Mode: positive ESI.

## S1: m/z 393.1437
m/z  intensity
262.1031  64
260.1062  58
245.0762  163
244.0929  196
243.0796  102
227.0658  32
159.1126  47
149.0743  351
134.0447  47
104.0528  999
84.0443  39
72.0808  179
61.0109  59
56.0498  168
[M+H]+ of C14H24N4O7S; a weak lead is Met-Gln-Asp, CSCCC(N)C(=O)NC(CCC(N)=O)C(=O)NC(CC(=O)O)C(=O)O or something close to it. Confidence 0.52. Elutes at 1.8 min.
Annotated peaks: m/z 56.0498 C3H6N+; m/z 61.0109 C2H5S+; m/z 72.0808 C4H10N+; m/z 104.0528 C4H10NS+; m/z 134.0447 C4H8NO4+; m/z 149.0743 C5H13N2OS+; m/z 159.1126 C7H15N2O2+; m/z 243.0796 C10H15N2O3S+; m/z 244.0929 C9H14N3O5+; m/z 245.0762 C9H13N2O6+; m/z 260.1062 C10H18N3O3S+; m/z 262.1031 C9H16N3O6+
Candidates for C14H24N4O7S [M+H]+, with the chance of each: Met-Gln-Asp, CSCCC(N)C(=O)NC(CCC(N)=O)C(=O)NC(CC(=O)O)C(=O)O, p=40%; none of these, p=60%

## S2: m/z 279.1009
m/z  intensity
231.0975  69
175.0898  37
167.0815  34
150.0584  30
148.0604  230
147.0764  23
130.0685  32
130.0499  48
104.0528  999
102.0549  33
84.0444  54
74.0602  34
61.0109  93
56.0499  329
[M+H]+ of C10H18N2O5S; a weak lead is Met-Glu, CSCCC(N)C(=O)NC(CCC(=O)O)C(=O)O or something close to it. Confidence 0.52. Elutes at 1.5 min.
Annotated peaks: m/z 56.0499 C3H6N+; m/z 61.0109 C2H5S+; m/z 84.0444 C4H6NO+; m/z 104.0528 C4H10NS+; m/z 130.0499 C5H8NO3+; m/z 148.0604 C5H10NO4+; m/z 231.0975 C9H15N2O5+ (CH4S lost)
Candidates for C10H18N2O5S [M+H]+, with the chance of each: Met-Glu, CSCCC(N)C(=O)NC(CCC(=O)O)C(=O)O, p=35%; none of these, p=65%

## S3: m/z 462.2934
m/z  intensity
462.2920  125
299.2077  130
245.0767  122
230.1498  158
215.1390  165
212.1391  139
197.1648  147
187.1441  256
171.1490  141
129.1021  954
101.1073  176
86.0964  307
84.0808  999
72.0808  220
Best ion formula, uncertain: C20H40N5O7+. This ion alone may not settle the call. Confidence 0.54. Elutes at 1.8 min.
Annotated peaks: m/z 72.0808 C4H10N+; m/z 84.0808 C5H10N+; m/z 86.0964 C5H12N+; m/z 101.1073 C5H13N2+; m/z 129.1021 C6H13N2O+; m/z 171.1490 C9H19N2O+; m/z 187.1441 C9H19N2O2+; m/z 197.1648 C11H21N2O+; m/z 212.1391 C10H18N3O2+; m/z 215.1390 C10H19N2O3+; m/z 230.1498 C10H20N3O3+; m/z 245.0767 C9H13N2O6+; m/z 299.2077 C14H27N4O3+; m/z 462.2920 C20H40N5O7+ precursor

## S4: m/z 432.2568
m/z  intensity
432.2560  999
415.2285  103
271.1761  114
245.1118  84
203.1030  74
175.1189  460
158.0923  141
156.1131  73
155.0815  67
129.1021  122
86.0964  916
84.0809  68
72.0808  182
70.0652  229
Best ion formula, uncertain: C17H34N7O6+. Confidence 0.58. Elutes at 1.7 min.
Annotated peaks: m/z 70.0652 C4H8N+; m/z 72.0808 C4H10N+; m/z 84.0809 C5H10N+; m/z 86.0964 C5H12N+; m/z 129.1021 C6H13N2O+; m/z 155.0815 C7H11N2O2+; m/z 156.1131 C7H14N3O+; m/z 158.0923 C6H12N3O2+; m/z 175.1189 C6H15N4O2+; m/z 271.1761 C12H23N4O3+; m/z 432.2560 C17H34N7O6+ precursor

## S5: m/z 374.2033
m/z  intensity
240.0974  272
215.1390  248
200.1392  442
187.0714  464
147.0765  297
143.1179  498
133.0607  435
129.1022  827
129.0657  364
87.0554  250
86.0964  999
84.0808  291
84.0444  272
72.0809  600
C15H28N5O6+; most likely C15H27N5O6 as [M+H]+. No structure assigned. Confidence 0.84. Elutes at 1.5 min.
Annotated peaks: m/z 72.0809 C4H10N+; m/z 84.0444 C4H6NO+; m/z 84.0808 C5H10N+; m/z 86.0964 C5H12N+; m/z 87.0554 C3H7N2O+; m/z 129.0657 C5H9N2O2+; m/z 129.1022 C6H13N2O+; m/z 133.0607 C4H9N2O3+; m/z 143.1179 C7H15N2O+; m/z 147.0765 C5H11N2O3+; m/z 187.0714 C7H11N2O4+; m/z 200.1392 C9H18N3O2+; m/z 215.1390 C10H19N2O3+; m/z 240.0974 C10H14N3O4+

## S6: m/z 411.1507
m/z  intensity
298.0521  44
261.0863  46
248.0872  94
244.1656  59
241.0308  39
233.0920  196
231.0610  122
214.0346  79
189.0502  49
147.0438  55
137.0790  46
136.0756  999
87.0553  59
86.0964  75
C17H23N4O8+; most likely C17H22N4O8 as [M+H]+. No structure assigned. Confidence 0.76. Elutes at 1.8 min.
Annotated peaks: m/z 86.0964 C5H12N+; m/z 87.0553 C3H7N2O+; m/z 136.0756 C8H10NO+; m/z 147.0438 C9H7O2+; m/z 189.0502 C6H9N2O5+; m/z 214.0346 C8H8NO6+; m/z 231.0610 C8H11N2O6+; m/z 233.0920 C12H13N2O3+; m/z 248.0872 C8H14N3O6+; m/z 261.0863 C13H13N2O4+
Candidates for C17H22N4O8 [M+H]+, with the chance of each: Tyr-Asp-Asn, NC(=O)CC(NC(=O)C(CC(=O)O)NC(=O)C(N)Cc1ccc(O)cc1)C(=O)O, p=15%; Tyr-Asn-Asp, NC(=O)CC(NC(=O)C(N)Cc1ccc(O)cc1)C(=O)NC(CC(=O)O)C(=O)O, p=14%; Asn-Tyr-Asp, NC(=O)CC(N)C(=O)NC(Cc1ccc(O)cc1)C(=O)NC(CC(=O)O)C(=O)O, p=10%; Asp-Tyr-Asn, NC(=O)CC(NC(=O)C(Cc1ccc(O)cc1)NC(=O)C(N)CC(=O)O)C(=O)O, p=7%; none of these, p=54%

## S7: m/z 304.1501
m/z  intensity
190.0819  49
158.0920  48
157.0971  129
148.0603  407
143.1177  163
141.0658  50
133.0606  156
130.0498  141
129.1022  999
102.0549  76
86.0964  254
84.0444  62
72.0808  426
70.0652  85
[M+H]+ of C12H21N3O6; a weak lead is Val-Gly-Glu, CC(C)C(N)C(=O)NCC(=O)NC(CCC(=O)O)C(=O)O or something close to it. Confidence 0.52. Elutes at 1.7 min.
Annotated peaks: m/z 70.0652 C4H8N+; m/z 72.0808 C4H10N+; m/z 84.0444 C4H6NO+; m/z 86.0964 C5H12N+; m/z 102.0549 C4H8NO2+; m/z 129.1022 C6H13N2O+; m/z 130.0498 C5H8NO3+; m/z 133.0606 C4H9N2O3+; m/z 141.0658 C6H9N2O2+; m/z 143.1177 C7H15N2O+; m/z 148.0603 C5H10NO4+; m/z 157.0971 C7H13N2O2+; m/z 158.0920 C6H12N3O2+; m/z 190.0819 C6H12N3O4+
Candidates for C12H21N3O6 [M+H]+, with the chance of each: Val-Gly-Glu, CC(C)C(N)C(=O)NCC(=O)NC(CCC(=O)O)C(=O)O, p=30%; Gly-Val-Glu, CC(C)C(NC(=O)CN)C(=O)NC(CCC(=O)O)C(=O)O, p=3%; none of these, p=67%

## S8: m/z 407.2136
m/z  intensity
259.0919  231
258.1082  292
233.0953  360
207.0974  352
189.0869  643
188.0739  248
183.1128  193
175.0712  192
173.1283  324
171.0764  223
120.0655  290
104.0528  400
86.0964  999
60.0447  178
Best ion formula, uncertain: C16H31N4O8+. Confidence 0.79. Elutes at 1.8 min.
Annotated peaks: m/z 60.0447 C2H6NO+; m/z 86.0964 C5H12N+; m/z 120.0655 C4H10NO3+; m/z 171.0764 C7H11N2O3+; m/z 173.1283 C8H17N2O2+; m/z 175.0712 C6H11N2O4+; m/z 183.1128 C9H15N2O2+; m/z 189.0869 C7H13N2O4+; m/z 207.0974 C7H15N2O5+; m/z 258.1082 C10H16N3O5+; m/z 259.0919 C10H15N2O6+

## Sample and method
Species named by the depositors: Mammalia
MS platform: Q Exactive
Study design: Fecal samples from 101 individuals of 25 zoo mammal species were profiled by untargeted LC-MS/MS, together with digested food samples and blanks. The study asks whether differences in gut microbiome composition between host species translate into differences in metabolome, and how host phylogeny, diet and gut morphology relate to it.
Extract: 50% methanol
Material: in vitro digested food
Method: LC-MS/MS, Q Exactive, DDA
Study: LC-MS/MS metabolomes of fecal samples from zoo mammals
Keywords: Feces
Repository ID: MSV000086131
